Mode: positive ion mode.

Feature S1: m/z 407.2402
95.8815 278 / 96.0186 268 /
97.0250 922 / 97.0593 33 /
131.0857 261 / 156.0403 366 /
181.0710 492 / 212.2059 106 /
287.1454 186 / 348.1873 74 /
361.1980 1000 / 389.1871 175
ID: Precursor loses C2H6O to 361.1980. Fragments with one fitting formula: 131.0857 C10H11+, 96.0186 C3H2N3O+. Formula: undetermined. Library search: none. Retention time: 9.0 min.

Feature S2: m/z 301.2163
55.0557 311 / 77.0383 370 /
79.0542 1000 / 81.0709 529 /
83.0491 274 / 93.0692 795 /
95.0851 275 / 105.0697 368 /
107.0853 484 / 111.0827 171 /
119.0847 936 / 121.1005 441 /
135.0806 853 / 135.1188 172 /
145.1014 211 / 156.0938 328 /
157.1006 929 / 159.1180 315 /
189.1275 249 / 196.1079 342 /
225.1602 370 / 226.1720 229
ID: C20H29O2+; most likely C20H28O2 as [M+H]+. No structure assigned. Retention time: 8.9 min.
Peak formulas, by exact mass: 226.1720 C17H22+• | 189.1275 C13H17O+ loss of C7H12O | 157.1006 C12H13+ loss of C8H16O2 | 156.0938 C12H12+• | 145.1014 C11H13+ loss of C9H16O2 | 135.0806 C9H11O+ loss of C11H18O | 121.1005 C9H13+ loss of C11H16O2 | 119.0847 C9H11+ loss of C11H18O2 | 107.0853 C8H11+ loss of C12H18O2 | 105.0697 C8H9+ loss of C12H20O2 | 95.0851 C7H11+ | 93.0692 C7H9+ | 83.0491 C5H7O+ | 79.0542 C6H7+ | 77.0383 C6H5+
Possible structures for C20H28O2 [M+H]+ (probability): Etynodiol, C#CC1(O)CCC2C3CCC4=CC(O)CCC4C3CCC21C 39% | other 61%

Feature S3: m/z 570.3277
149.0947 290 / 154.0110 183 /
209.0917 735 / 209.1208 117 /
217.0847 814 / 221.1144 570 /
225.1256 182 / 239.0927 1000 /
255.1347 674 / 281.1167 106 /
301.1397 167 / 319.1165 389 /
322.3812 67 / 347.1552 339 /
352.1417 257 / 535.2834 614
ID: Tentative composition C29H48NO10+. This ion alone may not settle the call. Retention time: 8.9 min.

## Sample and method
Organism or sample type: Austrobuxus carunculatus
Preparation in this study: Fruit extracted with ethyl acetate; Agilent 6540 Q-TOF LC-MS/MS, DDA, positive ionisation.
This injection: extract: ethyl acetate; material: fruit; method: Agilent 6540 Q-TOF, DDA, positive mode
Title: Austrobuxus carunculatus submission
Tags: Plant, Austrobuxus, Natural Product, Picrodendraceae
